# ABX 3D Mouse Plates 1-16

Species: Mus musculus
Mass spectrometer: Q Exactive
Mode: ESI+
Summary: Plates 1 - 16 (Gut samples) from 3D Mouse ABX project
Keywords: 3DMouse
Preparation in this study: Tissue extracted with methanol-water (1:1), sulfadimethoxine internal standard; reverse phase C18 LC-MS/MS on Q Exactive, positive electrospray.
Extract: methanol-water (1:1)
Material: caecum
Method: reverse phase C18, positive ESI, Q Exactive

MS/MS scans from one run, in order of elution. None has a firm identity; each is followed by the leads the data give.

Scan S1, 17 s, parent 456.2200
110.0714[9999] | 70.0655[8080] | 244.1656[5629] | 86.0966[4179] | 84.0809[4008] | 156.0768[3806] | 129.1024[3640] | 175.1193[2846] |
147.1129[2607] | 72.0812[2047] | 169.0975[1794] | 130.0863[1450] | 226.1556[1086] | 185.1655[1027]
By mass alone: 169.0975 C8H13N2O2+, 156.0768 C6H10N3O2+, 147.1129 C6H15N2O2+, 130.0863 C6H12NO2+, 129.1024 C6H13N2O+, 110.0714 C5H8N3+, 86.0966 C5H12N+, 84.0809 C5H10N+, 72.0812 C4H10N+, 70.0655 C4H8N+. Often a marker: 110.0714 (histidine immonium), 86.0966 (leucine or isoleucine immonium), 84.0809 (lysine or pipecolate immonium); isomers are possible.

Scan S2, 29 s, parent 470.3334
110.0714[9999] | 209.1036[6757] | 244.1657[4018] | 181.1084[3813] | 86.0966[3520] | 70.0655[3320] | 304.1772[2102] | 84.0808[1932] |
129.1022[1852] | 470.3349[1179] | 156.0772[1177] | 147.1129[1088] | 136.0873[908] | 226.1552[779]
By mass alone: 147.1129 C6H15N2O2+, 136.0873 C7H10N3+, 110.0714 C5H8N3+, 86.0966 C5H12N+, 84.0808 C5H10N+, 70.0655 C4H8N+. Often a marker: 110.0714 (histidine immonium), 86.0966 (leucine or isoleucine immonium), 84.0808 (lysine or pipecolate immonium); isomers are possible. Candidate ion formulas, none certain: C23H44N5O5+, score 0.25.

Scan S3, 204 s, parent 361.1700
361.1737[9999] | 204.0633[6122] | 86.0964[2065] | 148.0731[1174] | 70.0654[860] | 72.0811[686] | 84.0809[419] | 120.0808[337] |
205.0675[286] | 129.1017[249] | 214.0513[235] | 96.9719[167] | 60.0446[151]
By mass alone: 120.0808 C8H10N+, 86.0964 C5H12N+, 84.0809 C5H10N+, 72.0811 C4H10N+, 70.0654 C4H8N+. Often a marker: 86.0964 (leucine or isoleucine immonium); isomers are possible.

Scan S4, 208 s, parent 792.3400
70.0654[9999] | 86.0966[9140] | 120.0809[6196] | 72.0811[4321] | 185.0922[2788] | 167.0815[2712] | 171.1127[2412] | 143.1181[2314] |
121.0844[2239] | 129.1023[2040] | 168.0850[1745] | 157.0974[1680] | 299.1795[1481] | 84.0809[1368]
By mass alone: 167.0815 C8H11N2O2+, 157.0974 C7H13N2O2+, 143.1181 C7H15N2O+, 129.1023 C6H13N2O+, 120.0809 C8H10N+, 86.0966 C5H12N+, 84.0809 C5H10N+, 72.0811 C4H10N+, 70.0654 C4H8N+. Often a marker: 120.0809 (phenylalanine immonium), 86.0966 (leucine or isoleucine immonium), 70.0654 (proline immonium); isomers are possible.

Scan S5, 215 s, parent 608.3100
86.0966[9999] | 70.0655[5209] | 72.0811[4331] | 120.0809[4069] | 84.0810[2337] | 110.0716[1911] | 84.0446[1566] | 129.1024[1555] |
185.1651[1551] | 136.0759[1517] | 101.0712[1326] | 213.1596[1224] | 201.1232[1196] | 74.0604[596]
By mass alone: 136.0759 C8H10NO+, 129.1024 C6H13N2O+, 120.0809 C8H10N+, 110.0716 C5H8N3+, 101.0712 C4H9N2O+, 86.0966 C5H12N+, 84.0810 C5H10N+, 84.0446 C4H6NO+, 74.0604 C3H8NO+, 72.0811 C4H10N+, 70.0655 C4H8N+. Often a marker: 136.0759 (tyrosine immonium), 120.0809 (phenylalanine immonium), 110.0716 (histidine immonium); isomers are possible.

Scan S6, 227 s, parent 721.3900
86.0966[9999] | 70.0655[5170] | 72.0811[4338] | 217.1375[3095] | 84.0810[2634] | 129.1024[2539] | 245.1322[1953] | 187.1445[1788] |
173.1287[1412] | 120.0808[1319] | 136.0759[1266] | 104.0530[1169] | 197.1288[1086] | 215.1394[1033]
By mass alone: 173.1287 C8H17N2O2+, 136.0759 C8H10NO+, 129.1024 C6H13N2O+, 120.0808 C8H10N+, 86.0966 C5H12N+, 84.0810 C5H10N+, 72.0811 C4H10N+, 70.0655 C4H8N+. Often a marker: 86.0966 (leucine or isoleucine immonium), 84.0810 (lysine or pipecolate immonium), 70.0655 (proline immonium); isomers are possible.

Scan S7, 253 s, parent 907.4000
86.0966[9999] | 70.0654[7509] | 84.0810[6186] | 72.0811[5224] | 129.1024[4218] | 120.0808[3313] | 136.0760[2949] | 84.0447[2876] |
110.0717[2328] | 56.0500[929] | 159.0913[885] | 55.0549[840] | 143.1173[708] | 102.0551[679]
By mass alone: 159.0913 C10H11N2+, 136.0760 C8H10NO+, 129.1024 C6H13N2O+, 120.0808 C8H10N+, 102.0551 C4H8NO2+, 86.0966 C5H12N+, 84.0810 C5H10N+, 84.0447 C4H6NO+, 72.0811 C4H10N+, 70.0654 C4H8N+, 56.0500 C3H6N+, 55.0549 C4H7+. Often a marker: 136.0760 (tyrosine immonium), 120.0808 (phenylalanine immonium), 86.0966 (leucine or isoleucine immonium); isomers are possible.

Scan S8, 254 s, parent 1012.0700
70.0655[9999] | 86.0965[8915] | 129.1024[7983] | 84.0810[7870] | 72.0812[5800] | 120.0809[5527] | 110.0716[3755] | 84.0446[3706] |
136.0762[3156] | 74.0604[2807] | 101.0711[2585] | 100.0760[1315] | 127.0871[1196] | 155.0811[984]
By mass alone: 136.0762 C8H10NO+, 129.1024 C6H13N2O+, 127.0871 C6H11N2O+, 120.0809 C8H10N+, 110.0716 C5H8N3+, 101.0711 C4H9N2O+, 100.0760 C5H10NO+, 86.0965 C5H12N+, 84.0810 C5H10N+, 84.0446 C4H6NO+, 74.0604 C3H8NO+, 72.0812 C4H10N+, 70.0655 C4H8N+. Often a marker: 136.0762 (tyrosine immonium), 120.0809 (phenylalanine immonium), 110.0716 (histidine immonium); isomers are possible.

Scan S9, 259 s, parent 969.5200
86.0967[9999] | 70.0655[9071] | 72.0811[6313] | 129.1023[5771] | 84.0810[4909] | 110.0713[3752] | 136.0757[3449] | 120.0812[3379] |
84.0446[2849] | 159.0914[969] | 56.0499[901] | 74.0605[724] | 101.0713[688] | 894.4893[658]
By mass alone: 159.0914 C10H11N2+, 136.0757 C8H10NO+, 129.1023 C6H13N2O+, 120.0812 C8H10N+, 110.0713 C5H8N3+, 101.0713 C4H9N2O+, 86.0967 C5H12N+, 84.0810 C5H10N+, 84.0446 C4H6NO+, 74.0605 C3H8NO+, 72.0811 C4H10N+, 70.0655 C4H8N+, 56.0499 C3H6N+. Often a marker: 136.0757 (tyrosine immonium), 120.0812 (phenylalanine immonium), 110.0713 (histidine immonium); isomers are possible.

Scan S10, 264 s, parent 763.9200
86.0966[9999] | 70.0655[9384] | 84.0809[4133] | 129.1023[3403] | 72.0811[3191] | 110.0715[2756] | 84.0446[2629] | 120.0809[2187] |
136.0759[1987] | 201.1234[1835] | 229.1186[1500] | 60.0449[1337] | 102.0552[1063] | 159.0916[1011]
By mass alone: 159.0916 C10H11N2+, 136.0759 C8H10NO+, 129.1023 C6H13N2O+, 120.0809 C8H10N+, 110.0715 C5H8N3+, 102.0552 C4H8NO2+, 86.0966 C5H12N+, 84.0809 C5H10N+, 84.0446 C4H6NO+, 72.0811 C4H10N+, 70.0655 C4H8N+, 60.0449 C2H6NO+. Often a marker: 136.0759 (tyrosine immonium), 120.0809 (phenylalanine immonium), 110.0715 (histidine immonium); isomers are possible.

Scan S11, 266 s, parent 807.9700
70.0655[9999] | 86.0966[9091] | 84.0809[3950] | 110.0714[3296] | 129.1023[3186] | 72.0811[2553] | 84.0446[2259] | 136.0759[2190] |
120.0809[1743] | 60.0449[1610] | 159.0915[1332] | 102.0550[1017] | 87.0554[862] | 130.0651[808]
By mass alone: 159.0915 C10H11N2+, 136.0759 C8H10NO+, 130.0651 C9H8N+, 129.1023 C6H13N2O+, 120.0809 C8H10N+, 110.0714 C5H8N3+, 102.0550 C4H8NO2+, 87.0554 C3H7N2O+, 86.0966 C5H12N+, 84.0809 C5H10N+, 84.0446 C4H6NO+, 72.0811 C4H10N+, 70.0655 C4H8N+, 60.0449 C2H6NO+. Often a marker: 136.0759 (tyrosine immonium), 120.0809 (phenylalanine immonium), 110.0714 (histidine immonium); isomers are possible.

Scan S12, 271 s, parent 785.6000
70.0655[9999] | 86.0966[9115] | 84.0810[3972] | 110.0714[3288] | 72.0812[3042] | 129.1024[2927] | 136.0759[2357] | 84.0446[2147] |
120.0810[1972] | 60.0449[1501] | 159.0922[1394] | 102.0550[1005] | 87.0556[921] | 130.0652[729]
By mass alone: 159.0922 C10H11N2+, 136.0759 C8H10NO+, 130.0652 C9H8N+, 129.1024 C6H13N2O+, 120.0810 C8H10N+, 110.0714 C5H8N3+, 102.0550 C4H8NO2+, 87.0556 C3H7N2O+, 86.0966 C5H12N+, 84.0810 C5H10N+, 84.0446 C4H6NO+, 72.0812 C4H10N+, 70.0655 C4H8N+, 60.0449 C2H6NO+. Often a marker: 136.0759 (tyrosine immonium), 120.0810 (phenylalanine immonium), 110.0714 (histidine immonium); isomers are possible.

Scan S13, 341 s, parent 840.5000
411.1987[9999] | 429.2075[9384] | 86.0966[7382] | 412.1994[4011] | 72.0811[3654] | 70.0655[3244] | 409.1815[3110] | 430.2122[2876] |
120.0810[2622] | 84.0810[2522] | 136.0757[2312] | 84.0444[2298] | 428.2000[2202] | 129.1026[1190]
By mass alone: 136.0757 C8H10NO+, 129.1026 C6H13N2O+, 120.0810 C8H10N+, 86.0966 C5H12N+, 84.0810 C5H10N+, 84.0444 C4H6NO+, 72.0811 C4H10N+, 70.0655 C4H8N+. Often a marker: 136.0757 (tyrosine immonium), 120.0810 (phenylalanine immonium), 86.0966 (leucine or isoleucine immonium); isomers are possible.

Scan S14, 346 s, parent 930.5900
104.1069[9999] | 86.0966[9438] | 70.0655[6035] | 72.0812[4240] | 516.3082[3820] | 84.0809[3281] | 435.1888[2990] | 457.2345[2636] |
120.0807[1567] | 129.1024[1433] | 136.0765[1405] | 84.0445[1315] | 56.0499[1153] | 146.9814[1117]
By mass alone: 136.0765 C8H10NO+, 129.1024 C6H13N2O+, 120.0807 C8H10N+, 104.1069 C5H14NO+, 86.0966 C5H12N+, 84.0809 C5H10N+, 84.0445 C4H6NO+, 72.0812 C4H10N+, 70.0655 C4H8N+, 56.0499 C3H6N+. Often a marker: 120.0807 (phenylalanine immonium), 104.1069 (choline), 86.0966 (leucine or isoleucine immonium); isomers are possible.

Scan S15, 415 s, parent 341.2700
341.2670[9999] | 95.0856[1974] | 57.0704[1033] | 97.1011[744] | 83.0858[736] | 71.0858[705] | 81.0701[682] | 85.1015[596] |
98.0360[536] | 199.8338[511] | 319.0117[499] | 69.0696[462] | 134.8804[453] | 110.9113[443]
By mass alone: 97.1011 C7H13+, 95.0856 C7H11+, 85.1015 C6H13+, 83.0858 C6H11+, 81.0701 C6H9+, 71.0858 C5H11+, 69.0696 C5H9+, 57.0704 C4H9+. Candidate ion formulas, none certain: C20H37O4+, score 0.41; C21H33N4+, score 0.15.
